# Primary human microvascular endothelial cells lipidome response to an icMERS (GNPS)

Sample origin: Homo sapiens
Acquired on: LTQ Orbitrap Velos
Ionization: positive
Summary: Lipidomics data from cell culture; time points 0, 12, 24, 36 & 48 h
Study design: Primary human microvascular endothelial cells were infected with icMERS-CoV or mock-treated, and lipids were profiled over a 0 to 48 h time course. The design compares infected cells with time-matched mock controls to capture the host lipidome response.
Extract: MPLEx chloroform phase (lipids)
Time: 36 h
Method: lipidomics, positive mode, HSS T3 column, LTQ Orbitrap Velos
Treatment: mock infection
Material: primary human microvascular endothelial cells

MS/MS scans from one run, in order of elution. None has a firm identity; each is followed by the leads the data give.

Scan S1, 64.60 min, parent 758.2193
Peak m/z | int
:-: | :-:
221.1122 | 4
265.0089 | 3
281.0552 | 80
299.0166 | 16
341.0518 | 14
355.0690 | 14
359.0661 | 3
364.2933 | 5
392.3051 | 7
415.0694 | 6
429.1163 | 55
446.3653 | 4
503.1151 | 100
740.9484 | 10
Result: Likely siloxane background ion. This scan alone may not settle the call.

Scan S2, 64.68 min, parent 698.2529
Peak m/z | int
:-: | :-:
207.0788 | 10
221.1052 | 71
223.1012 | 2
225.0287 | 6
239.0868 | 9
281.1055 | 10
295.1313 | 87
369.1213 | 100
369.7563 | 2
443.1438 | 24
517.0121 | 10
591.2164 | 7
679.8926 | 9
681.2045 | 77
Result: Likely siloxane background ion. This scan alone may not settle the call.

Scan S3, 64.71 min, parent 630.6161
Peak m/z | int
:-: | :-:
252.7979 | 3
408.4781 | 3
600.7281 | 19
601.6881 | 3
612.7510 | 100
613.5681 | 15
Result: Likely inorganic or metal-containing ion.

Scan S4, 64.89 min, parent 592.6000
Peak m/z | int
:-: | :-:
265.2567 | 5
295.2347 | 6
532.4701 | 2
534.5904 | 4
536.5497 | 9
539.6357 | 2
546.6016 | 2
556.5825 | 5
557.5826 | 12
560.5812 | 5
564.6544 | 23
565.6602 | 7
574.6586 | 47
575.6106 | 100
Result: Likely inorganic or metal-containing ion.

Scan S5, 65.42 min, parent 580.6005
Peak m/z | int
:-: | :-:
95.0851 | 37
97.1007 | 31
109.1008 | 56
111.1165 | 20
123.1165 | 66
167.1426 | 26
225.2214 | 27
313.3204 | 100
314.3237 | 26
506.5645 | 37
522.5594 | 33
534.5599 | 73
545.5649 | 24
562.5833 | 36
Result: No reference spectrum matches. No confident formula. Small ions: 167.1426 C11H19O+, 123.1165 C9H15+, 111.1165 C8H15+, 109.1008 C8H13+, 97.1007 C7H13+, 95.0851 C7H11+.

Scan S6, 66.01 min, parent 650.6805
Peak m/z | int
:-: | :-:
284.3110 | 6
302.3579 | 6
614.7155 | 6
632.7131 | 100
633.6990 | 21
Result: Likely inorganic or metal-containing ion.

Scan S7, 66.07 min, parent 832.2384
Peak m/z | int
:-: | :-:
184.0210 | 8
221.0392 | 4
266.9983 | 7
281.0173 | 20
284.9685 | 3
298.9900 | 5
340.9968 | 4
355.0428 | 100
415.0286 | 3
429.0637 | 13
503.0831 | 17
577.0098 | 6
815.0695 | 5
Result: Likely siloxane background ion. This scan alone may not settle the call.

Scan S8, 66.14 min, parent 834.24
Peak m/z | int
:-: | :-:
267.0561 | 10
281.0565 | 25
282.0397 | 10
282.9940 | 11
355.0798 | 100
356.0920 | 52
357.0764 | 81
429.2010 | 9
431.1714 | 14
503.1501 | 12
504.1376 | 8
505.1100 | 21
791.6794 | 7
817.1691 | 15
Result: Likely siloxane background ion. This scan alone may not settle the call.

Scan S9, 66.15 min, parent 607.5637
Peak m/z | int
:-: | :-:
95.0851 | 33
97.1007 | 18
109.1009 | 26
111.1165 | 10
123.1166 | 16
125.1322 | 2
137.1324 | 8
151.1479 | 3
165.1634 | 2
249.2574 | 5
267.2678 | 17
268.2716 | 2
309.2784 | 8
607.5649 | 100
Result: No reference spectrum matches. No confident formula. Small ions: 151.1479 C11H19+, 137.1324 C10H17+, 125.1322 C9H17+, 123.1166 C9H15+, 111.1165 C8H15+, 109.1009 C8H13+, 97.1007 C7H13+, 95.0851 C7H11+.

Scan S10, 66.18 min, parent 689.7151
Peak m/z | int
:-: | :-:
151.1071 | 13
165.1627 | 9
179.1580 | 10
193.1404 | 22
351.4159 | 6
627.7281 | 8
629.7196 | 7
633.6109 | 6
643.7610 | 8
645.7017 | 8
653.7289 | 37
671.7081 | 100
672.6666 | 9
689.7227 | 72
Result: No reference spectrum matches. No confident formula. Small ions: 165.1627 C12H21+, 151.1071 C5H15N2O3+.

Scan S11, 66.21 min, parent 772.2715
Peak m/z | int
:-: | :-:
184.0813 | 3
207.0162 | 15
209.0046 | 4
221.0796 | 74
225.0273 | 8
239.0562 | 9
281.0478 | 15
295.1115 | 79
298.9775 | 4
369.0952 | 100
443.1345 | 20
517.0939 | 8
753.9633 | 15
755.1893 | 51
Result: Likely siloxane background ion. This scan alone may not settle the call.

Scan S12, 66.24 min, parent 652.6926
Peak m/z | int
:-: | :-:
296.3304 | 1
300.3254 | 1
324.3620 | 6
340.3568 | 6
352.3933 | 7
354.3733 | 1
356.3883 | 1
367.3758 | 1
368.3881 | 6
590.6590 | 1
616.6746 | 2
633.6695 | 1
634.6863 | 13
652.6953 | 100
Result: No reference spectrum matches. No confident formula.

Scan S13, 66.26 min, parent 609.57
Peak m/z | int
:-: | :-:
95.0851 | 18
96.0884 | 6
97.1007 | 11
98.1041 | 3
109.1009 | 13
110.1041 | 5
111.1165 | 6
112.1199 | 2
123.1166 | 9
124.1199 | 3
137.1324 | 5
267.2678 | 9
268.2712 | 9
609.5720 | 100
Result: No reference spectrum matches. No confident formula. Small ions: 137.1324 C10H17+, 123.1166 C9H15+, 111.1165 C8H15+, 109.1009 C8H13+, 97.1007 C7H13+, 95.0851 C7H11+.

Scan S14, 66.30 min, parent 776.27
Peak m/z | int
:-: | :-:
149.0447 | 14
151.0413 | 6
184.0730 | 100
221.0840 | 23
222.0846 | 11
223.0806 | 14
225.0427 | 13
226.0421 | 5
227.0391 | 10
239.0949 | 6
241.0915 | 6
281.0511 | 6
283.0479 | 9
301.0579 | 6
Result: Likely siloxane background ion. This scan alone may not settle the call.

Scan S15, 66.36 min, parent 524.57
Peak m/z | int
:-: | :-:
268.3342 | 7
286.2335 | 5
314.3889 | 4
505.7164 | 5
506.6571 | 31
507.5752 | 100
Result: Likely inorganic or metal-containing ion.

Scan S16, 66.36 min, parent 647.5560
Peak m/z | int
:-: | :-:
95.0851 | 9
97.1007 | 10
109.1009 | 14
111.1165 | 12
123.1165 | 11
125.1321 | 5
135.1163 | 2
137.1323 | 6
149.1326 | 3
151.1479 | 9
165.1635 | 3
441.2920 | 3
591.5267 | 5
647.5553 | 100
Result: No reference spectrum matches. No confident formula. Small ions: 165.1635 C12H21+, 151.1479 C11H19+, 149.1326 C11H17+, 137.1323 C10H17+, 135.1163 C10H15+, 125.1321 C9H17+, 123.1165 C9H15+, 111.1165 C8H15+, 109.1009 C8H13+, 97.1007 C7H13+, 95.0851 C7H11+.

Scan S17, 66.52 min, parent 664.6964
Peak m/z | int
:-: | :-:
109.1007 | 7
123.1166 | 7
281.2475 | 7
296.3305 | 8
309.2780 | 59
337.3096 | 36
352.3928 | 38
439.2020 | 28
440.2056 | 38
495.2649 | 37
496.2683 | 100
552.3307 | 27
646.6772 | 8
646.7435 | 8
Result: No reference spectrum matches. No confident formula. Small ions: 123.1166 C9H15+, 109.1007 C8H13+.

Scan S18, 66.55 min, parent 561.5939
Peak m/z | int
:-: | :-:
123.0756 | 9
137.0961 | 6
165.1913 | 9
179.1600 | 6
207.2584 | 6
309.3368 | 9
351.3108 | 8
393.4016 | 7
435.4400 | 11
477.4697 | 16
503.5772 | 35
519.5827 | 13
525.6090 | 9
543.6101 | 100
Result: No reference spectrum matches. No confident formula. Small ions: 137.0961 C9H13O+.

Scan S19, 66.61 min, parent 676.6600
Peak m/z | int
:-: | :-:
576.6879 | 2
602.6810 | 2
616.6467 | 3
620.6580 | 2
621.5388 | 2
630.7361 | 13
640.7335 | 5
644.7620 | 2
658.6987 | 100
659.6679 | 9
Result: Likely inorganic or metal-containing ion.

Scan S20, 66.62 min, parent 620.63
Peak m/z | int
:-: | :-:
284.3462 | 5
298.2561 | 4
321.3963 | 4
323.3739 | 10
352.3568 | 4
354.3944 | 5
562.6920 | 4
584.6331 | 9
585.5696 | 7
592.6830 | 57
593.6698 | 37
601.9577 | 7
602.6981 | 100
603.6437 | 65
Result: Likely inorganic or metal-containing ion.

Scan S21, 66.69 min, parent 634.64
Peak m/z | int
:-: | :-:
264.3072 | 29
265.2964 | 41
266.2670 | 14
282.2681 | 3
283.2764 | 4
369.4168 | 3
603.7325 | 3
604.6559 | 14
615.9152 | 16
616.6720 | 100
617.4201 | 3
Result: Likely inorganic or metal-containing ion. This scan alone may not settle the call.

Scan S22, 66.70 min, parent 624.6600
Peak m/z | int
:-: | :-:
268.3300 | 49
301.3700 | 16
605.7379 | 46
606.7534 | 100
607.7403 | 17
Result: Likely inorganic or metal-containing ion.

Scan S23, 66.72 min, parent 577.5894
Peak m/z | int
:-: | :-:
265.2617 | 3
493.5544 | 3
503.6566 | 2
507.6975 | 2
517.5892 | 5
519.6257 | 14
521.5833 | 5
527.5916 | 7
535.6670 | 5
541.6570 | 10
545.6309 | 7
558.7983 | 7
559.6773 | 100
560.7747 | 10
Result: Likely inorganic or metal-containing ion.

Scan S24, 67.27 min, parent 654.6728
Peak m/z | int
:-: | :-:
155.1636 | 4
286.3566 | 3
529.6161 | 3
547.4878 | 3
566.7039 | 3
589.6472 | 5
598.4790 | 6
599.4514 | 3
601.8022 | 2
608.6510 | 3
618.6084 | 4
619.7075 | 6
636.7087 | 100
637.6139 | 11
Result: Likely inorganic or metal-containing ion.

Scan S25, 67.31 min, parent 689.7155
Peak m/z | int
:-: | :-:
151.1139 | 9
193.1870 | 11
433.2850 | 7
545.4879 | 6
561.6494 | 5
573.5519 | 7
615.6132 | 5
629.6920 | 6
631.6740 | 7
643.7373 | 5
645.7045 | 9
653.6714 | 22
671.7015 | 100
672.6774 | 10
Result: Likely inorganic or metal-containing ion.

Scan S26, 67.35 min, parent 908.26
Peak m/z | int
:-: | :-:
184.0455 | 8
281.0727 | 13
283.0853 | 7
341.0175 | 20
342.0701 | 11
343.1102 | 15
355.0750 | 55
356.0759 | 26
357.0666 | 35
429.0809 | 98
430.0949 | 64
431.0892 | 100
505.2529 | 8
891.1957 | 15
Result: Likely siloxane background ion. This scan alone may not settle the call.

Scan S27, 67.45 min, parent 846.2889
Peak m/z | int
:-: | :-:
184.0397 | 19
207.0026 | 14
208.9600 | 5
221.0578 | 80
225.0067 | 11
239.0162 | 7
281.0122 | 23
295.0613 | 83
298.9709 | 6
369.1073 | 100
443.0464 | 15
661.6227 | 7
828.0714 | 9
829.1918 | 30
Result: Likely siloxane background ion. This scan alone may not settle the call.

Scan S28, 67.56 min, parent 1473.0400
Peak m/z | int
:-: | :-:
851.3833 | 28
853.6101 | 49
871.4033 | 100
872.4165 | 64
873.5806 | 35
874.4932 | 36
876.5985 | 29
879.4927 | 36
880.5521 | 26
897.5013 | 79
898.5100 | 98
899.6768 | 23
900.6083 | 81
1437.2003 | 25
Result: Best ion formula, uncertain: C81H150NO17P2+. The selected precursor is its M+2 isotope peak.

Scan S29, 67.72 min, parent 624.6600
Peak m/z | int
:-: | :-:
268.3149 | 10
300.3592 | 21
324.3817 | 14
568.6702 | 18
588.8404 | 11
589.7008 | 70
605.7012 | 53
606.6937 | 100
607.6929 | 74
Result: Likely inorganic or metal-containing ion.
